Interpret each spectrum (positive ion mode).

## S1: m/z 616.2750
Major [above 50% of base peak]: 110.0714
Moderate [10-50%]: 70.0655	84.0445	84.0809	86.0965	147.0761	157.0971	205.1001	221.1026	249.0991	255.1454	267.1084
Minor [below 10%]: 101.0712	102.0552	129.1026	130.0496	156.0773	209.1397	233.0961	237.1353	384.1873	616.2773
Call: Fragments with one fitting formula: 157.0971 C7H13N2O2+, 110.0714 C5H8N3+, 84.0445 C4H6NO+. No formula scored well. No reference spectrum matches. RT = 2.1 min

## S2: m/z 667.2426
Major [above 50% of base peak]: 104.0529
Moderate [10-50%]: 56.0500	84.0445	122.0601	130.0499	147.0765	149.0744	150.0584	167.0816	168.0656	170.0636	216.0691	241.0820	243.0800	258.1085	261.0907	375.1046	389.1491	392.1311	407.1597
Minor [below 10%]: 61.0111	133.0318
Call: Tentative composition C25H43N6O11S2+. RT = 2.2 min

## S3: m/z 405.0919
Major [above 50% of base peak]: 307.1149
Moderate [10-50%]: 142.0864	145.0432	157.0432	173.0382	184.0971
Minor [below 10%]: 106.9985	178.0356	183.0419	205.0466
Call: Neutral losses: H3PO4 to 307.1149. [M+H]+ of C12H25N2O7PS2, probably CSSCCNC(=O)CCNC(=O)C(O)C(C)(C)COP(=O)(O)O. RT = 2.3 min.
Ranked candidates for C12H25N2O7PS2 [M+H]+: CSSCCNC(=O)CCNC(=O)C(O)C(C)(C)COP(=O)(O)O, p=0.74; other, p=0.26

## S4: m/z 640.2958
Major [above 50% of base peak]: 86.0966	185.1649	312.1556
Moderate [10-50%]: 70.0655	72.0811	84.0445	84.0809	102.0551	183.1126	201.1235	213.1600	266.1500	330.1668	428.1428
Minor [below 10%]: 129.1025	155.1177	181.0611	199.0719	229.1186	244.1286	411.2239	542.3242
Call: C25H47N5O12P+; most likely C25H46N5O12P as [M+H]+. No structure assigned. RT = 2.7 min

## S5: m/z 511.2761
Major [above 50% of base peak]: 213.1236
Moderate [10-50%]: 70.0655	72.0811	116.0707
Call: Fragments with one fitting formula: 116.0707 C5H10NO2+, 72.0811 C4H10N+, 70.0655 C4H8N+. Formula candidates: C24H39N4O8+, score 0.34. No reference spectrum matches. RT = 2.9 min

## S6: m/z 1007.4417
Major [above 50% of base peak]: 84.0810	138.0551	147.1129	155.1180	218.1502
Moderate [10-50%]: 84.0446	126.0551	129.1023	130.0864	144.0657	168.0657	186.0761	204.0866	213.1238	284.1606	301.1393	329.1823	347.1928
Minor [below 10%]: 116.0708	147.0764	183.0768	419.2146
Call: Fragments with one fitting formula: 155.1180 C8H15N2O+, 138.0551 C7H8NO2+, 84.0810 C5H10N+. No formula scored well. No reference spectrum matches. RT = 2.1 min

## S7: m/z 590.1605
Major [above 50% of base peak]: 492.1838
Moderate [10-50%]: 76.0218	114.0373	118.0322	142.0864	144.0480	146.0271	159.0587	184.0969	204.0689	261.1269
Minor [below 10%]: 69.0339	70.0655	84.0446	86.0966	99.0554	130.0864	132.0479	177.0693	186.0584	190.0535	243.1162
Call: Neutral losses: H3PO4 to 492.1838. Fragments with one fitting formula: 142.0864 C7H12NO2+, 99.0554 C4H7N2O+, 69.0339 C4H5O+. No formula scored well. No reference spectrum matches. RT = 2.6 min

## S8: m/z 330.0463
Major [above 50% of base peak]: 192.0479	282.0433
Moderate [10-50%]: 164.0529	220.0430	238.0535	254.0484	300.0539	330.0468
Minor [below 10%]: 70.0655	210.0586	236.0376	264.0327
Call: Neutral losses: CH4S to 282.0433. Formula candidates: C15H13N3O2PS+, score 0.15; C13H16NO5S2+, score 0.12. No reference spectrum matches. RT = 2.9 min

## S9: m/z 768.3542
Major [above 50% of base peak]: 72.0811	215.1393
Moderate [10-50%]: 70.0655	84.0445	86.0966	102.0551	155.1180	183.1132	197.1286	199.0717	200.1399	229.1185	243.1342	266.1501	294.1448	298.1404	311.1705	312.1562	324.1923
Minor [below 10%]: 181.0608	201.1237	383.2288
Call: Fragments with one fitting formula: 155.1180 C8H15N2O+, 86.0966 C5H12N+, 72.0811 C4H10N+. No formula scored well. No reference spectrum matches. RT = 2.8 min

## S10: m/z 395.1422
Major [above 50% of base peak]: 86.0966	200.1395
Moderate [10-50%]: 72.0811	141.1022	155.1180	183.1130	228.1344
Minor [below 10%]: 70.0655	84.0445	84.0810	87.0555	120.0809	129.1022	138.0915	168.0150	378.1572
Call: Fragments with one fitting formula: 155.1180 C8H15N2O+, 86.0966 C5H12N+, 72.0811 C4H10N+. No formula scored well. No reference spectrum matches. RT = 2.9 min

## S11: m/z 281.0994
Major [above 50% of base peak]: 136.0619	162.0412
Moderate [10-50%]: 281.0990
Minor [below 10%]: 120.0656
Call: Tentatively 3-hydroxy-2-(7H-purin-6-ylcarbamoylamino)butanoic acid, CC(O)C(NC(=O)Nc1ncnc2nc[nH]c12)C(=O)O (C10H12N6O4, [M+H]+). RT = 2.0 min.
Ranked candidates for C10H12N6O4 [M+H]+: 3-hydroxy-2-(7H-purin-6-ylcarbamoylamino)butanoic acid, CC(O)C(NC(=O)Nc1ncnc2nc[nH]c12)C(=O)O, p=0.66; other, p=0.34

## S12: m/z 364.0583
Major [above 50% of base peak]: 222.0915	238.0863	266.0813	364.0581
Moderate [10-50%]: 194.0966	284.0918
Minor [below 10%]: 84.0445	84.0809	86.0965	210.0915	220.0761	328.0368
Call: Neutral losses: HPO3 to 284.0918, H3PO4 to 266.0813. Fragments with one fitting formula: 84.0809 C5H10N+. Formula candidates: C16H15NO7P+, score 0.48; C17H15ClNO6+, score 0.15. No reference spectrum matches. RT = 2.2 min

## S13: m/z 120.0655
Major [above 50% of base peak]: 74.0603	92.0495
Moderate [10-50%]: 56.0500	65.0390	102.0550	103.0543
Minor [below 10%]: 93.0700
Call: Neutral losses: H2O to 102.0550, CH2O2 to 74.0603, CH2O2 + H2O to 56.0500. C4H10NO3+; most likely C4H9NO3 as [M+H]+. No structure assigned. Likely class: Carboxylic acids and derivatives. RT = 2.9 min.
Ranked candidates for C4H9NO3 [M+H]+: threonine, CC(O)C(N)C(=O)O, p=0.18; other, p=0.82

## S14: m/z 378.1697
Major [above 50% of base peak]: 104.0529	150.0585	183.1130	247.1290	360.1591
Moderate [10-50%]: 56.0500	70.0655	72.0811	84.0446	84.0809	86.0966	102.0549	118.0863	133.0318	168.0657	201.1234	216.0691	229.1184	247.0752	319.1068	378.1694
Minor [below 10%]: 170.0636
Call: Neutral losses: H2O to 360.1591. [M+H]+ of C15H27N3O6S; a weak lead is Glu-Val-Met, CSCCC(NC(=O)C(NC(=O)C(N)CCC(=O)O)C(C)C)C(=O)O or something close to it. RT = 2.2 min.
Ranked candidates for C15H27N3O6S [M+H]+: Glu-Val-Met, CSCCC(NC(=O)C(NC(=O)C(N)CCC(=O)O)C(C)C)C(=O)O, p=0.50; other, p=0.50

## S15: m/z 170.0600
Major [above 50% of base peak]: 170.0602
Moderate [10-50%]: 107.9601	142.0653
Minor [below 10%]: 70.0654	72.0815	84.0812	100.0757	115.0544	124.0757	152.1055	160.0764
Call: Neutral losses: CO to 142.0653. The ion is C11H8NO+. RT = 2.1 min

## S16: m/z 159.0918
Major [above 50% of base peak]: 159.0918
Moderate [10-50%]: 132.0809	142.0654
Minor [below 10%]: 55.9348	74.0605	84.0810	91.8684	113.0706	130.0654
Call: Neutral losses: NH3 to 142.0654, HCN to 132.0809. C10H11N2+; most likely C10H10N2 as [M+H]+. No structure assigned. RT = 2.1 min

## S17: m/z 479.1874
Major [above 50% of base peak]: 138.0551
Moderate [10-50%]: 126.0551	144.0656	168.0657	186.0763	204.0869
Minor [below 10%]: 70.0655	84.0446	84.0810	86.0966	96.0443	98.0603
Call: Likely (NAG)(NAM)-None, CC(=O)NC1C(OC2C(CO)OC(O)C(NC(C)=O)C2OC(C)C(=O)O)OC(CO)C(O)C1O or a close isomer (C19H32N2O13, [M+H-H2O]+). Likely class: Organooxygen compounds. RT = 2.3 min.
Ranked candidates: (NAG)(NAM)-None, CC(=O)NC1C(OC2C(CO)OC(O)C(NC(C)=O)C2OC(C)C(=O)O)OC(CO)C(O)C1O as [M+H-H2O]+, p=0.48; (NAG)(anNAM)-None, CC(=O)NC1C(OC2C3COC(O3)C(NC(C)=O)C2OC(C)C(=O)O)OC(CO)C(O)C1O as [M+H]+, p=0.07; beta-MurNAc-(1->4)-GlcpNAc, CC(=O)NC1C(O)OC(CO)C(OC2OC(CO)C(O)C(OC(C)C(=O)O)C2NC(C)=O)C1O as [M+H-H2O]+, p=0.07; CC(=O)NC1C(OC(=O)C(C)OC2C(O)C(CO)OC(O)C2NC(C)=O)OC(CO)C(O)C1O as [M+H-H2O]+, p=0.03; other, p=0.35

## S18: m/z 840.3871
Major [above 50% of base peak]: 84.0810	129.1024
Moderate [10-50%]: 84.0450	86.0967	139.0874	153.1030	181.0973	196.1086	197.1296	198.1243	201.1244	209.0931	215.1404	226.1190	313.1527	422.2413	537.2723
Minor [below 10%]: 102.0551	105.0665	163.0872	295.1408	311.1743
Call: Fragments with one fitting formula: 129.1024 C6H13N2O+, 86.0967 C5H12N+, 84.0810 C5H10N+. No formula scored well. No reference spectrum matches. RT = 2.3 min

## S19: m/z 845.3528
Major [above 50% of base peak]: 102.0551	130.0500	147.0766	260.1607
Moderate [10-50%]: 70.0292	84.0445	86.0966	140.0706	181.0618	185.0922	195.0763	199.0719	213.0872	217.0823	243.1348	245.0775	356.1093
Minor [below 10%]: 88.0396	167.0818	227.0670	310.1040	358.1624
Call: Fragments with one fitting formula: 147.0766 C5H11N2O3+, 130.0500 C5H8NO3+, 102.0551 C4H8NO2+. No formula scored well. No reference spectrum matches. RT = 2.2 min

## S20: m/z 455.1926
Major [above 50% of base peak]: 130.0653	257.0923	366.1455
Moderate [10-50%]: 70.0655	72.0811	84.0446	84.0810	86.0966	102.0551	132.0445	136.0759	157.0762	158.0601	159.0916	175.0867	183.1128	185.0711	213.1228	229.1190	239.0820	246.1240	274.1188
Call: C23H27N4O6+; most likely C23H26N4O6 as [M+H]+. No structure assigned. RT = 2.4 min

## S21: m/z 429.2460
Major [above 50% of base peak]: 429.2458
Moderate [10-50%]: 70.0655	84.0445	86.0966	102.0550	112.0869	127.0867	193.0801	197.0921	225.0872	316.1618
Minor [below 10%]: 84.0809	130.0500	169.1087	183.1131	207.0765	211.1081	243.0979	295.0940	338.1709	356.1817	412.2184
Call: Tentative composition C18H33N6O6+. RT = 2.1 min

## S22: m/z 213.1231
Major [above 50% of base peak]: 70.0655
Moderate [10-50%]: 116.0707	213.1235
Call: [M+H]+ of C10H16N2O3; a weak lead is Pro-Pro, O=C(O)C1CCCN1C(=O)C1CCCN1 or something close to it. Likely class: Carboxylic acids and derivatives. RT = 2.9 min.
Ranked candidates for C10H16N2O3 [M+H]+: Pro-Pro, O=C(O)C1CCCN1C(=O)C1CCCN1, p=0.66; other, p=0.34

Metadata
Source given for the study: Bacteria
Instrument: Q Exactive
Study design: Cheese-associated bacterial cultures were grown under different levels of iron limitation, with and without added iron, and extracted with methanol to look for siderophores. Cultures of two isolates and a CCA medium series are compared across dilution levels of the medium.
Treatment: iron added
Strain: JB182
Title: Cheese culture extracts 20190516
Keywords: cheese, bacteria, siderophore
MassIVE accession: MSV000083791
